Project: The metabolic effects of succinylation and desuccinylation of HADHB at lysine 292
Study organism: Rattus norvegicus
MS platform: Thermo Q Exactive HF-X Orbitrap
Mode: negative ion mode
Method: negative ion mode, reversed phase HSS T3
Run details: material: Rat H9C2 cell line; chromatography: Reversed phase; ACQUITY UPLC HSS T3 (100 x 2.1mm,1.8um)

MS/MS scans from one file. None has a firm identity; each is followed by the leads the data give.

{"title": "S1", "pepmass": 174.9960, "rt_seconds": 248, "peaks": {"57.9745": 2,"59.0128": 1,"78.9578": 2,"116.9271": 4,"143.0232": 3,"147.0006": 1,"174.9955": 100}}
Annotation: Reads as inorganic or metal-containing ion.

{"title": "S2", "pepmass": 234.9998, "charge": "1-", "rt_seconds": 249, "peaks": {"56.9794": 2,"57.9744": 3,"90.0334": [36, "C6H4N-"],"91.0369": 1,"122.0057": [5, "C6H4NS-"],"150.0002": [100, "C7H4NOS- loss of C3H3NS"],"151.0033": 4,"174.9956": 94,"175.9993": 5,"201.0105": 3,"207.9877": 1,"235.0011": 15}}
Annotation: C10H7N2OS2-; most likely C10H8N2OS2 as [M-H]-. No structure assigned. Class: Benzothiazoles.

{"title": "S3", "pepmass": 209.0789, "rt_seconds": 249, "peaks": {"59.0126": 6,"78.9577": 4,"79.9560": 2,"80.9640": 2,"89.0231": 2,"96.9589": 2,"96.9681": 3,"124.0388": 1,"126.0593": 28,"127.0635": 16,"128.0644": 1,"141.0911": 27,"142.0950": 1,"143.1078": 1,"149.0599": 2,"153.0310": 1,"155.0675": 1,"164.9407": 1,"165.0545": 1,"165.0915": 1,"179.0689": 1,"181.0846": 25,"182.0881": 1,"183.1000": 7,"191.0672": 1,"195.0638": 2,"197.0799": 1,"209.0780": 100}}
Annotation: Tentative composition C9H14NaO4-. This ion alone may not settle the call.

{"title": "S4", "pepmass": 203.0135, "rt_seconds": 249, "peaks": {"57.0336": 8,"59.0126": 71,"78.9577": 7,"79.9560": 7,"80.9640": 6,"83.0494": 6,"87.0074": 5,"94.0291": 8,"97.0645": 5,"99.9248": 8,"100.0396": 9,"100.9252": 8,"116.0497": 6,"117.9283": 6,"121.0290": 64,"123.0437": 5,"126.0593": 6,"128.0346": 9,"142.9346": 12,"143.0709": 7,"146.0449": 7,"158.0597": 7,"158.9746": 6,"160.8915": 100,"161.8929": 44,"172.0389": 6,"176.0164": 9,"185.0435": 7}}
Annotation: Low-mass fragments fit 128.0346 C5H6NO3-, 100.0396 C4H6NO2-, 87.0074 C3H3O3-, 59.0126 C2H3O2-, 57.0336 C3H5O-.

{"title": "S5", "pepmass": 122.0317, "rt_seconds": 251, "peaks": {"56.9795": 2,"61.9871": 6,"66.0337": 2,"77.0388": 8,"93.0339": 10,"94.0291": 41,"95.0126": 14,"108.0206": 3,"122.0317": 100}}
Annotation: Not annotated.

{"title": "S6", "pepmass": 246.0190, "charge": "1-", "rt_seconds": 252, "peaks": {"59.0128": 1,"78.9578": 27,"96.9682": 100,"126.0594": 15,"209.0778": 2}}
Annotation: Candidate ion formulas, none certain: C5H13NO6PS- 0.08.

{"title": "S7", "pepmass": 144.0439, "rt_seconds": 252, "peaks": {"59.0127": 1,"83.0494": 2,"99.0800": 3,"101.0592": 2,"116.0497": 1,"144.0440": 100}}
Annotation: Neutral losses: CO to 116.0497. Low-mass fragments fit 116.0497 C8H6N-.

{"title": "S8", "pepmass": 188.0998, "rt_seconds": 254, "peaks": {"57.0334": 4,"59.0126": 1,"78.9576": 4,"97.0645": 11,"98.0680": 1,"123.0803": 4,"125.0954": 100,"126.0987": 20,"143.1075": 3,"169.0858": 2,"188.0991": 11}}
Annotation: [M-H]- of C9H16O4, probably Azelaic acid, O=C(O)CCCCCCCC(=O)O. Class: Fatty Acyls. What was isolated is the M+1 isotope of that ion.

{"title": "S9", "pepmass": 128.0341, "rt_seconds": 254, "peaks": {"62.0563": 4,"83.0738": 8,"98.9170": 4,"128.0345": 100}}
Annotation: Tentative composition C5H6NO3-. This scan alone may not settle the call.

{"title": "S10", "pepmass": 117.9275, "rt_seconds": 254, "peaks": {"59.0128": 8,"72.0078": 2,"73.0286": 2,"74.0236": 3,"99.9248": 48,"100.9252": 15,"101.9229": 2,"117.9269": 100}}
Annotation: Reads as inorganic or metal-containing ion.

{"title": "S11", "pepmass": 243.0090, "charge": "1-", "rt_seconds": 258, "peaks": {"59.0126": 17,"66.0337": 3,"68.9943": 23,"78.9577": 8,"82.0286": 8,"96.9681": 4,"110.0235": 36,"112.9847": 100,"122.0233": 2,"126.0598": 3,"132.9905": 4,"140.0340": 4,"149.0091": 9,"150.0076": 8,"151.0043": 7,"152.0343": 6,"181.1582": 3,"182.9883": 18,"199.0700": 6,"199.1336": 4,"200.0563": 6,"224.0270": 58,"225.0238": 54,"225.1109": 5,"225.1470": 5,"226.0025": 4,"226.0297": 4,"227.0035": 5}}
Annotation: Tentative composition C5H5F6O4-. This ion alone may not settle the call.

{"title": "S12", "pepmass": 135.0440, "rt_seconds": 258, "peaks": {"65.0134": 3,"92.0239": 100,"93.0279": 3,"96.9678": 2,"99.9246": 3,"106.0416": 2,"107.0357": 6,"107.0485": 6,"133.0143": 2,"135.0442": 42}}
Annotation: C8H7O2-; most likely C8H8O2 as [M-H]-. No structure assigned.

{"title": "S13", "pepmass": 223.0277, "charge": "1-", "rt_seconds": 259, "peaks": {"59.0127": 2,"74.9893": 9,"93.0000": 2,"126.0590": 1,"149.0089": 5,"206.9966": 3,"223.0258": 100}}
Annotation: Candidate ion formulas, none certain: C8H7N4O2S- 0.78. If right, neutral C8H8N4O2S, [M-H]-. Under C8H7N4O2S-: fragment formulas: 74.9893 C2H3OS-, 59.0127 C2H3O2-.

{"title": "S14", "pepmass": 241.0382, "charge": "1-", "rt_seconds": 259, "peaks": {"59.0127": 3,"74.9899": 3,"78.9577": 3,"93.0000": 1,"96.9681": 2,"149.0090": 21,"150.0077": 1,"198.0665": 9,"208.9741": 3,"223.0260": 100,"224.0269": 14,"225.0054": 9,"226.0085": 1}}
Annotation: Neutral losses: H2O to 223.0260. Candidate ion formulas, none certain: C8H9N4O3S- 0.57. If right, neutral C8H10N4O3S, [M-H]-. Under C8H9N4O3S-: main product ions: 225.0054 C7H5N4O3S-, 223.0260 C8H7N4O2S-.

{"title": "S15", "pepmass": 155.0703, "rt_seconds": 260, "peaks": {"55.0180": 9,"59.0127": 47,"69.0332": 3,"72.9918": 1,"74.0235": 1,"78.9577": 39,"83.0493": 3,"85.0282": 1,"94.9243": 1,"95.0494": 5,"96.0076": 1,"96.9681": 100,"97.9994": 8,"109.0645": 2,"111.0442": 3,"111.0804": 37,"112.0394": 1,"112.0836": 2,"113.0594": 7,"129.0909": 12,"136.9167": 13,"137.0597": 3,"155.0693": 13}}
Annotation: C8H11O3-; most likely C8H12O3 as [M-H]-. No structure assigned. Much of the strong signal is not assigned to this ion.
